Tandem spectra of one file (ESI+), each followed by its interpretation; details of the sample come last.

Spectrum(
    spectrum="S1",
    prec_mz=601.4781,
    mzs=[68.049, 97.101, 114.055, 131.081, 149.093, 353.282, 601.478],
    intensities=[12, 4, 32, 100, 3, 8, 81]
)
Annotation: Ranked ion formulas (unconfirmed): C33H65N2O7+ 0.51. If C33H65N2O7+: main product ions: 353.282 C20H37N2O3+, 131.081 C5H11N2O2+, 114.055 C5H8NO2+, 68.049 C4H6N+. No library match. RT = 979 s

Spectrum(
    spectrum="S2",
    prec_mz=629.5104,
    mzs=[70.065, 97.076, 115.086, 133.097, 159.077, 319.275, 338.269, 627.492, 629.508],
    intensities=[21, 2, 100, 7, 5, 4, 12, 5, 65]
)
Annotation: By mass alone: 115.086 C5H11N2O+, 70.065 C4H8N+. Ranked ion formulas (unconfirmed): C35H69N2O7+ 0.48. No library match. RT = 979 s

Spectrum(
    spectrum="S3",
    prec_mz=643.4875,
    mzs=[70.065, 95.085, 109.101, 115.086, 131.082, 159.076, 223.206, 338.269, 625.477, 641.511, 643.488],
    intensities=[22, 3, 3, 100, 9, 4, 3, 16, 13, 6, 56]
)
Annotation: Neutral losses: H2O to 625.477. Ranked ion formulas (unconfirmed): C35H67N2O8+ 0.56. The first would be C35H66N2O8 as [M+H]+. If C35H67N2O8+: main product ions: 625.477 C35H65N2O7+, 338.269 C20H36NO3+, 131.082 C5H11N2O2+, 115.086 C5H11N2O+, 70.065 C4H8N+. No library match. RT = 990 s

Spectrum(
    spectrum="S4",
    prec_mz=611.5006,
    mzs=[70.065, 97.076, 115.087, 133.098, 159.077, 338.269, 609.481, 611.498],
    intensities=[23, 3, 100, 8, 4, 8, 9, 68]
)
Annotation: Ion C35H67N2O6+, likely [M+H]+ of C35H66N2O6; structure open. Estimated probability 0.89. RT = 986 s.
Peak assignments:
70.065 C4H8N+
115.087 C5H11N2O+
133.098 C5H13N2O2+
338.269 C20H36NO3+
611.498 C35H67N2O6+ precursor

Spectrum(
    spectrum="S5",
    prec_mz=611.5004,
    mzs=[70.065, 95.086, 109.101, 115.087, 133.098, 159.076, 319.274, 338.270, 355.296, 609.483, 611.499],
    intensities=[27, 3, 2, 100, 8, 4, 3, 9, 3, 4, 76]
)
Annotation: Ion C35H67N2O6+, likely [M+H]+ of C35H66N2O6; structure open. Estimated probability 0.89. RT = 988 s.
Peak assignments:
70.065 C4H8N+
115.087 C5H11N2O+
133.098 C5H13N2O2+
159.076 C6H11N2O3+
338.270 C20H36NO3+
611.499 C35H67N2O6+ precursor

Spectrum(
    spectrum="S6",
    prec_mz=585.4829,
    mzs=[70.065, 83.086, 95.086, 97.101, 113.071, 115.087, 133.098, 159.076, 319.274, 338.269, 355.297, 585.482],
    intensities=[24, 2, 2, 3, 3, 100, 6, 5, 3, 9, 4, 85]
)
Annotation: Tentative composition C33H65N2O6+. Likely class: Carboxylic acids and derivatives. Estimated probability 0.73. RT = 979 s.
Peak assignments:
70.065 C4H8N+
115.087 C5H11N2O+
133.098 C5H13N2O2+
159.076 C6H11N2O3+
338.269 C20H36NO3+
585.482 C33H65N2O6+ precursor

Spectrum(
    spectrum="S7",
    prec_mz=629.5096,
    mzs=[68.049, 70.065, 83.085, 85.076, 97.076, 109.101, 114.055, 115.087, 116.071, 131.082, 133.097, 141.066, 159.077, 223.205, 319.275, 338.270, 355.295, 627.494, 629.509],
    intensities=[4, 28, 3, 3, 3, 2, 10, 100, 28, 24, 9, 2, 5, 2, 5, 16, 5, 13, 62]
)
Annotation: Tentative composition C35H69N2O7+. Estimated probability 0.51. RT = 988 s.
Peak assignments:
70.065 C4H8N+
114.055 C5H8NO2+
115.087 C5H11N2O+
116.071 C5H10NO2+
131.082 C5H11N2O2+
133.097 C5H13N2O2+
159.077 C6H11N2O3+
319.275 C20H35N2O+
338.270 C20H36NO3+
355.295 C20H39N2O3+
629.509 C35H69N2O7+ precursor

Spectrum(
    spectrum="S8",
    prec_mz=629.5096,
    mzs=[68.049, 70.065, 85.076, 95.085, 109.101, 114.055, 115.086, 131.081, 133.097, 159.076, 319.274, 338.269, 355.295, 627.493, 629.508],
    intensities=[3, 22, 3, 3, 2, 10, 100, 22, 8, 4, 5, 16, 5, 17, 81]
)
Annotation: Tentative composition C35H69N2O7+. This ion alone may not settle the call. Estimated probability 0.85. RT = 991 s.
Peak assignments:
70.065 C4H8N+
114.055 C5H8NO2+
115.086 C5H11N2O+
131.081 C5H11N2O2+
133.097 C5H13N2O2+
159.076 C6H11N2O3+
319.274 C20H35N2O+
338.269 C20H36NO3+
355.295 C20H39N2O3+
629.508 C35H69N2O7+ precursor

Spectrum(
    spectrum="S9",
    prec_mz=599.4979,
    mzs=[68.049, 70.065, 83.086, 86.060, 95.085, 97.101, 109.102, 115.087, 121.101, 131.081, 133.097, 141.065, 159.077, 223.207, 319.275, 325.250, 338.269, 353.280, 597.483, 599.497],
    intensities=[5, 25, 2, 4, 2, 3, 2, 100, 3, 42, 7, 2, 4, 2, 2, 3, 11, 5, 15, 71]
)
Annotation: Ion C34H67N2O6+, likely [M+H]+ of C34H66N2O6; structure open. A better scan would help confirm this. Estimated probability 0.83. RT = 990 s.
Peak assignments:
68.049 C4H6N+
70.065 C4H8N+
86.060 C4H8NO+
115.087 C5H11N2O+
131.081 C5H11N2O2+
133.097 C5H13N2O2+
159.077 C6H11N2O3+
338.269 C20H36NO3+
353.280 C20H37N2O3+
599.497 C34H67N2O6+ precursor

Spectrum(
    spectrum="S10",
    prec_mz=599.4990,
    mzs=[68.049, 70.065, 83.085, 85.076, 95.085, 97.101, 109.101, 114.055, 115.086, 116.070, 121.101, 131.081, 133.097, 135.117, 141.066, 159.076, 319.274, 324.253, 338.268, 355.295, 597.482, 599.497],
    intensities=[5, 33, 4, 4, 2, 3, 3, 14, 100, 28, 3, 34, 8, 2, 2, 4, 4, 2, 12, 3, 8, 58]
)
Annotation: Ion C34H67N2O6+, likely [M+H]+ of C34H66N2O6; structure open. Likely class: Carboxylic acids and derivatives. A better scan would help confirm this. Estimated probability 0.83. RT = 991 s.
Peak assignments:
68.049 C4H6N+
70.065 C4H8N+
85.076 C4H9N2+
114.055 C5H8NO2+
115.086 C5H11N2O+
116.070 C5H10NO2+
131.081 C5H11N2O2+
133.097 C5H13N2O2+
159.076 C6H11N2O3+
338.268 C20H36NO3+
599.497 C34H67N2O6+ precursor

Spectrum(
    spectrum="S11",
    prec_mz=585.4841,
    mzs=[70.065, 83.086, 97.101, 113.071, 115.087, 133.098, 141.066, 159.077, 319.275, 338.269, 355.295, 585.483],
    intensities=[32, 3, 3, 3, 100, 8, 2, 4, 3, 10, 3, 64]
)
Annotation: Tentative composition C33H65N2O6+. Estimated probability 0.73. RT = 980 s.
Peak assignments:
70.065 C4H8N+
115.087 C5H11N2O+
133.098 C5H13N2O2+
159.077 C6H11N2O3+
338.269 C20H36NO3+
585.483 C33H65N2O6+ precursor

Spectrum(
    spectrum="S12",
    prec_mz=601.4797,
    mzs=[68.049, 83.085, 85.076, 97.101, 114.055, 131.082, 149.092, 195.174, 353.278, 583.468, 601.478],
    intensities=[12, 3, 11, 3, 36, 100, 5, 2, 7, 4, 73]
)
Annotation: Ranked ion formulas (unconfirmed): C33H65N2O7+ 0.69. The first would be C33H64N2O7 as [M+H]+. If C33H65N2O7+: fragments: 583.468 C33H63N2O6+, 353.278 C20H37N2O3+, 149.092 C5H13N2O3+, 131.082 C5H11N2O2+, 114.055 C5H8NO2+, 85.076 C4H9N2+, 68.049 C4H6N+. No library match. RT = 981 s

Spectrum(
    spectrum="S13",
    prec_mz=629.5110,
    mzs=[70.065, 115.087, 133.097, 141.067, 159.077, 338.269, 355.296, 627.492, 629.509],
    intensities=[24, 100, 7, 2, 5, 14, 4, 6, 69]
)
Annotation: By mass alone: 115.087 C5H11N2O+, 70.065 C4H8N+. Ranked ion formulas (unconfirmed): C35H69N2O7+ 0.33. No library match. RT = 980 s

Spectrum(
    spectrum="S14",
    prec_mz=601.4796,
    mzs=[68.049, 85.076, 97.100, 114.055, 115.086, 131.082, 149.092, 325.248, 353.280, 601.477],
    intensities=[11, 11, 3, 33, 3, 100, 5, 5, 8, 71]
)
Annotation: By mass alone: 149.092 C5H13N2O3+, 114.055 C5H8NO2+, 85.076 C4H9N2+, 68.049 C4H6N+. Ranked ion formulas (unconfirmed): C33H65N2O7+ 0.31. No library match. RT = 982 s

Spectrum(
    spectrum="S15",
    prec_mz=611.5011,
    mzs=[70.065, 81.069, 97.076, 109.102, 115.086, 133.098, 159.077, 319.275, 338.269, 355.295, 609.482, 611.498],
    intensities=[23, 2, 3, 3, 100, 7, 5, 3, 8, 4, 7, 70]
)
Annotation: Ion C35H67N2O6+, likely [M+H]+ of C35H66N2O6; structure open. Estimated probability 0.89. RT = 987 s.
Peak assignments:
70.065 C4H8N+
115.086 C5H11N2O+
133.098 C5H13N2O2+
159.077 C6H11N2O3+
338.269 C20H36NO3+
355.295 C20H39N2O3+
611.498 C35H67N2O6+ precursor

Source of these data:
Species: Tenacibaculum
Mass spectrometer: impact II
Study design: Bacteria isolated from Scleractinia corals were cultured on agar or in broth and extracted, either wet or lyophilized. Extracts were tested for activity against pathogenic Vibrio, relevant to Stony Coral Tissue Loss Disease. Media, solvent and LC-MS blanks are included.
Preparation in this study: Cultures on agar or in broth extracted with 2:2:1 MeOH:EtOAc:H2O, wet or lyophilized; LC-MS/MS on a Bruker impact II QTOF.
Sample: extract: Lyophilized; medium: agar; strain: Cn-5-34
Data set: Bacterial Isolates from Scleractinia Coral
